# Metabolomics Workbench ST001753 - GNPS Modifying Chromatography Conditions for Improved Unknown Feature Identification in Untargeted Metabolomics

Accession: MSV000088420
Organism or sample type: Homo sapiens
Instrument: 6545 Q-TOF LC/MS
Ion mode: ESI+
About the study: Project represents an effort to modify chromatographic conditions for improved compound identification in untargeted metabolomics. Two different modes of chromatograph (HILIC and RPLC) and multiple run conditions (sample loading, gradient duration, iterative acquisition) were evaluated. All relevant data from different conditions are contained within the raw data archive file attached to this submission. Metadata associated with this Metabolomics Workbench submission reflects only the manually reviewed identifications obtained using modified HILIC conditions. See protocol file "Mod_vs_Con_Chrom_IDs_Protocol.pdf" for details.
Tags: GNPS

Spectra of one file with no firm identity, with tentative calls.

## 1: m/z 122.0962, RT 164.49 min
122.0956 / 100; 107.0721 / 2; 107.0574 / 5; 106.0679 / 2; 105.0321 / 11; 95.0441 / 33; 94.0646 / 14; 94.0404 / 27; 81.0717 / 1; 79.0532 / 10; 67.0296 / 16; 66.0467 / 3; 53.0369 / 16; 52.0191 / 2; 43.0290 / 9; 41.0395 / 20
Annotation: C8H12N+; most likely C8H11N as [M+H]+. No structure assigned.

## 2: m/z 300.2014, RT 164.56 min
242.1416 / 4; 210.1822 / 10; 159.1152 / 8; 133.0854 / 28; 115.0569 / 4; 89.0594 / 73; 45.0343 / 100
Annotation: Likely Hexaethylene glycol, OCCOCCOCCOCCOCCOCCO (C12H26O7, [M+NH4]+).
Possible structures for C12H26O7 [M+NH4]+ (probability): Hexaethylene glycol, OCCOCCOCCOCCOCCOCCO: 0.90; something else: 0.10
Peak formulas, by exact mass: 45.0343 C2H5O+; 89.0594 C4H9O2+ (*CCOCCO); 133.0854 C6H13O3+ (*CCOCCOCCO)

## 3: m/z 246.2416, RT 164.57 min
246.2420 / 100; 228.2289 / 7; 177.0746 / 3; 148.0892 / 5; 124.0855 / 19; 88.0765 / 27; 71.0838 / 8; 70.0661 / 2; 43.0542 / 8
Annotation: Low-mass fragments fit 88.0765 C4H10NO+, 43.0542 C3H7+. No confident formula. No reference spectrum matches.

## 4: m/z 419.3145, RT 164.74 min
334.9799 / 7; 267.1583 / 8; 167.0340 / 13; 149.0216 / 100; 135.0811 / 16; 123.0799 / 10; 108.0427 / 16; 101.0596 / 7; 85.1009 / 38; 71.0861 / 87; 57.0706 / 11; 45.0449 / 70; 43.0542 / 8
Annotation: Best ion formula, uncertain: C26H43O4+. This spectrum alone may not be enough to confirm it.

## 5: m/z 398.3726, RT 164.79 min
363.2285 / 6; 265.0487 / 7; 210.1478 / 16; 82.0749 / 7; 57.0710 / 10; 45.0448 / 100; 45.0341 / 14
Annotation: Low-mass fragments fit 45.0341 C2H5O+. Formula candidates: C23H48N3O2+, score 0.36. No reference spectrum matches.

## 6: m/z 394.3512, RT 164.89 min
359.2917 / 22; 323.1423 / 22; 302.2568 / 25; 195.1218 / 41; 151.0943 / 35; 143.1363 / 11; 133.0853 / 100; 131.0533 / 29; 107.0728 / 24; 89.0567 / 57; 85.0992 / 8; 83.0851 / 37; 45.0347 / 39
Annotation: Best ion formula, uncertain: C21H48NO5+.

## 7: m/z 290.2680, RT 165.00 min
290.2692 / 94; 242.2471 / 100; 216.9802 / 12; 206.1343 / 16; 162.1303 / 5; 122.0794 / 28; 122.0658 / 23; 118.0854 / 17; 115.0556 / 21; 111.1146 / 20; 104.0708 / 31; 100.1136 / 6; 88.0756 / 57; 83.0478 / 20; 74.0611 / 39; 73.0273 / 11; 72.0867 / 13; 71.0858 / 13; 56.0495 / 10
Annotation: C16H36NO3+; most likely C16H35NO3 as [M+H]+. No structure assigned.
Peak formulas, by exact mass: 56.0495 C3H6N+; 71.0858 C5H11+; 73.0273 C3H5O2+; 88.0756 C4H10NO+; 104.0708 C4H10NO2+; 118.0854 C5H12NO2+; 242.2471 C15H32NO+ loss of CH4O2; 290.2692 C16H36NO3+ (precursor)

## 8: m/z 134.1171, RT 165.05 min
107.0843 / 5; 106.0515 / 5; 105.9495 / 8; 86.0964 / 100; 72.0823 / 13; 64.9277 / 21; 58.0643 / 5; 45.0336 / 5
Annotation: Best ion formula, uncertain: C6H16NO2+. This spectrum alone may not be enough to confirm it.
Peak formulas, by exact mass: 45.0336 C2H5O+ loss of C4H11NO; 58.0643 C3H8N+ loss of C3H8O2; 86.0964 C5H12N+ loss of CH4O2

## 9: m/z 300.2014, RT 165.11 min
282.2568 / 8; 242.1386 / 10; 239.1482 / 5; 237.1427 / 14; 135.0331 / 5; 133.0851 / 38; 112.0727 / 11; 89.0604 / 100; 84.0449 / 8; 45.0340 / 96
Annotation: Likely Hexaethylene glycol, OCCOCCOCCOCCOCCOCCO (C12H26O7, [M+NH4]+).
Possible structures for C12H26O7 [M+NH4]+ (probability): Hexaethylene glycol, OCCOCCOCCOCCOCCOCCO: 0.88; something else: 0.12
Peak formulas, by exact mass: 45.0340 C2H5O+; 89.0604 C4H9O2+ (*CCOCCO); 133.0851 C6H13O3+ (*CCOCCOCCO); 239.1482 C10H23O6+ (*OCCOCCOCCOCCOCCO)

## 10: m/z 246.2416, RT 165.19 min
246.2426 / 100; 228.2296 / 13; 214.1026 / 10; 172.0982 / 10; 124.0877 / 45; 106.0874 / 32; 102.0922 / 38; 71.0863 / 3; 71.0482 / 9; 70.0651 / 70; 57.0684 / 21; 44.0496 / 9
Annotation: Ion formula C14H32NO2+; adduct and structure open.

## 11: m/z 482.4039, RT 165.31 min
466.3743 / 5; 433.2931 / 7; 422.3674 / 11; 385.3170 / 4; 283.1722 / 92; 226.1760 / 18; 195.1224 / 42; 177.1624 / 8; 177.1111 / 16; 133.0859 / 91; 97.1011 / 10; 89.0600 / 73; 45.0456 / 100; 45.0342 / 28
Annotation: C25H56NO7+; most likely C25H52O7 as [M+NH4]+. No structure assigned.
Possible structures for C25H52O7 [M+NH4]+ (probability): CCCCCCCCCCCCCOCCOCCOCCOCCOCCOCCO: 0.12; CCCCCCCCCCCC(C)OCCOCCOCCOCCOCCOCCO (in silico): 0.07; something else: 0.81
Peak formulas, by exact mass: 45.0342 C2H5O+; 97.1011 C7H13+; 195.1224 C8H19O5+; 466.3743 C24H52NO7+ loss of CH4

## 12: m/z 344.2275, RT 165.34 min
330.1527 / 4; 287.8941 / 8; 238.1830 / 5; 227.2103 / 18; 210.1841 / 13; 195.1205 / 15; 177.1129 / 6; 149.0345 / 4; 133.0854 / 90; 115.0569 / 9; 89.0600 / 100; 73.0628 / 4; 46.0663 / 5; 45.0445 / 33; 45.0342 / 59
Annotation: Low-mass fragments fit 89.0600 C4H9O2+, 45.0342 C2H5O+. Commonly read as 89.0600 (polyethylene glycol unit), though other structures fit. No confident formula. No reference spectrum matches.

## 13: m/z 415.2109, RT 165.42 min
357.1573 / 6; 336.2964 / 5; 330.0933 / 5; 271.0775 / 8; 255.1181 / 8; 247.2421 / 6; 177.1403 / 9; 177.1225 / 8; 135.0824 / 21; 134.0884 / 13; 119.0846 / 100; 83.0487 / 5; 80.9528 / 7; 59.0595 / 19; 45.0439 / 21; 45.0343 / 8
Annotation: Best ion formula, uncertain: C24H31O6+.
Possible structures (probability): Dimethyldibenzylidene sorbitol, Cc1ccc(C2OC3COC(c4ccc(C)c(C)c4)OC3C(C(O)CO)O2)cc1C as [M+H]+: 0.14; CCc1ccc(C2OC3COC(c4ccc(CC)cc4)OC3C(C(O)CO)O2)cc1 as [M+H]+: 0.13; Schizandrin, COc1cc2c(c(OC)c1OC)-c1c(cc(OC)c(OC)c1OC)CC(C)(O)C(C)C2 as [M+H-H2O]+: 0.10; something else: 0.63
Peak formulas, by exact mass: 45.0343 C2H5O+; 83.0487 C5H7O+; 119.0846 C9H11+

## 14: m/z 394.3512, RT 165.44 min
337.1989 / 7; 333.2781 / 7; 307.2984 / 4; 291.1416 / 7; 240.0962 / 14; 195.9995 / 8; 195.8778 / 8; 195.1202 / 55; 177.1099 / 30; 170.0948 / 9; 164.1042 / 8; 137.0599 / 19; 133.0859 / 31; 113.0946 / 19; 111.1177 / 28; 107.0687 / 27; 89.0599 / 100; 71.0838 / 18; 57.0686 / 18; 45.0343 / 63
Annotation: C21H48NO5+; most likely C21H44O5 as [M+NH4]+. No structure assigned.
Possible structures for C21H44O5 [M+NH4]+ (probability): 2-[2-[2-(2-tridecoxyethoxy)ethoxy]ethoxy]ethanol, CCCCCCCCCCCCCOCCOCCOCCOCCO: 0.40; something else: 0.60
Peak formulas, by exact mass: 45.0343 C2H5O+; 111.1177 C8H15+

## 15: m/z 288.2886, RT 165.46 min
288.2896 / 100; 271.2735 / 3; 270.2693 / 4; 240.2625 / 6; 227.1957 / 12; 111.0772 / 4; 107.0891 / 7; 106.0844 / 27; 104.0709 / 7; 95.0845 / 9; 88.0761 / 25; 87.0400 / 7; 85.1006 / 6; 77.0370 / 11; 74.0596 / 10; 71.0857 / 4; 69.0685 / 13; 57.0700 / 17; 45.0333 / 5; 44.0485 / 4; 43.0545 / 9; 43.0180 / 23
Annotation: Best ion formula, uncertain: C17H38NO2+.
Possible structures for C17H34O2 [M+NH4]+ (probability): Methyl hexadecanoate, CCCCCCCCCCCCCCCC(=O)OC: 0.30; FA 17:0, CCCCCCCCCCCCCCCCC(=O)O: 0.16; something else: 0.54
Peak formulas, by exact mass: 43.0180 C2H3O+; 43.0545 C3H7+; 44.0485 C2H6N+; 45.0333 C2H5O+; 57.0700 C4H9+; 71.0857 C5H11+; 74.0596 C3H8NO+; 85.1006 C6H13+; 88.0761 C4H10NO+; 95.0845 C7H11+; 104.0709 C4H10NO2+; 288.2896 C17H38NO2+ (precursor)

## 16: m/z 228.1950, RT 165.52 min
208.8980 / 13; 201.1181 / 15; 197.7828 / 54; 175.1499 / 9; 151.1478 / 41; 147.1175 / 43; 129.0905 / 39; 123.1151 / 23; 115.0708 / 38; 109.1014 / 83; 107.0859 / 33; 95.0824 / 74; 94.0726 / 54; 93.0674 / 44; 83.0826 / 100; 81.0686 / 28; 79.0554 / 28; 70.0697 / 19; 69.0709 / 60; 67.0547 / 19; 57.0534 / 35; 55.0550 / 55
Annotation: Ion formula C13H26NO2+; adduct and structure open. Much of the strong signal is not assigned to this ion.

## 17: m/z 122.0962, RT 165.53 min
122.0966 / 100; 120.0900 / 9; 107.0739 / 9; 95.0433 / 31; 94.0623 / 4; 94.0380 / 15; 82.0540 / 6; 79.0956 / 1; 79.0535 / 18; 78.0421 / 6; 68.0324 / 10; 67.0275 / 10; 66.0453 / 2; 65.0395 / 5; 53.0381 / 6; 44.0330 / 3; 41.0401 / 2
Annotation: Best ion formula, uncertain: C8H12N+. This spectrum alone may not be enough to confirm it.

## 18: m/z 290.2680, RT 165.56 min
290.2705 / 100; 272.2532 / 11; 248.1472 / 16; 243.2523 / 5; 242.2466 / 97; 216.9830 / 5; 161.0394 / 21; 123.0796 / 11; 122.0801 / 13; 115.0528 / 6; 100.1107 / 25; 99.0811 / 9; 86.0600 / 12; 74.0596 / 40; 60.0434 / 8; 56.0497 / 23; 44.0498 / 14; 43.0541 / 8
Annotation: Tentatively N,N-bis(2-hydroxyethyl)dodecan-1-amine oxide, CCCCCCCCCCCC[N+]([O-])(CCO)CCO or a related isomer (C16H35NO3, [M+H]+).
Possible structures for C16H35NO3 [M+H]+ (probability): N,N-bis(2-hydroxyethyl)dodecan-1-amine oxide, CCCCCCCCCCCC[N+]([O-])(CCO)CCO: 0.61; something else: 0.39
Peak formulas, by exact mass: 43.0541 C3H7+; 44.0498 C2H6N+; 56.0497 C3H6N+; 60.0434 C2H6NO+; 74.0596 C3H8NO+; 86.0600 C4H8NO+; 99.0811 C6H11O+; 122.0801 C4H12NO3+; 123.0796 C8H11O+; 242.2466 C15H32NO+ loss of CH4O2; 290.2705 C16H36NO3+ (precursor)

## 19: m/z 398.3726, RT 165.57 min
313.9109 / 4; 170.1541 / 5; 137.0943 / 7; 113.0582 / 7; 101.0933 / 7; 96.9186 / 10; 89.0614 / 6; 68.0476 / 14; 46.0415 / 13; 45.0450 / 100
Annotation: Formula candidates: C23H48N3O2+, score 0.22. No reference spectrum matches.

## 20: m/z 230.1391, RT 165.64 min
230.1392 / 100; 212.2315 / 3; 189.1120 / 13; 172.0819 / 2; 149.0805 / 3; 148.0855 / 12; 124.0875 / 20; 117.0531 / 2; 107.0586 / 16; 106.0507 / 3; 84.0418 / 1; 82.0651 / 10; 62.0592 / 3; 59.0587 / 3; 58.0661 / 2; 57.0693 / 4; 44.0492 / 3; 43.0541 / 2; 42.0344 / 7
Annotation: Best ion formula, uncertain: C12H16N5+. This spectrum alone may not be enough to confirm it.

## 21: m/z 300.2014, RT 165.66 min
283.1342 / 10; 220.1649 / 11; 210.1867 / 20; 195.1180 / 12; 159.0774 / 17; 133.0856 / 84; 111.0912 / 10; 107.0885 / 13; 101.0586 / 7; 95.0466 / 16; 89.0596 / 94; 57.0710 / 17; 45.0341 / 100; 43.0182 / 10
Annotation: Likely Hexaethylene glycol, OCCOCCOCCOCCOCCOCCO (C12H26O7, [M+NH4]+).
Possible structures for C12H26O7 [M+NH4]+ (probability): Hexaethylene glycol, OCCOCCOCCOCCOCCOCCO: 0.86; something else: 0.14
Peak formulas, by exact mass: 43.0182 C2H3O+; 45.0341 C2H5O+; 89.0596 C4H9O2+ (*CCOCCO); 101.0586 C5H9O2+; 133.0856 C6H13O3+ (*CCOCCOCCO)

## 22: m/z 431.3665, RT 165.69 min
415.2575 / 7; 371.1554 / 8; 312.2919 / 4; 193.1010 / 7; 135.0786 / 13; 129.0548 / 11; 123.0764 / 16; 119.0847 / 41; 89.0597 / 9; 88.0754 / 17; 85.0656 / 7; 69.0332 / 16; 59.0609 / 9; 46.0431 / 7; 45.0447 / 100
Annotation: Low-mass fragments fit 129.0548 C6H9O3+, 119.0847 C9H11+, 89.0597 C4H9O2+, 88.0754 C4H10NO+, 85.0656 C5H9O+, 59.0609 C2H7N2+. No confident formula. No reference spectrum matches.
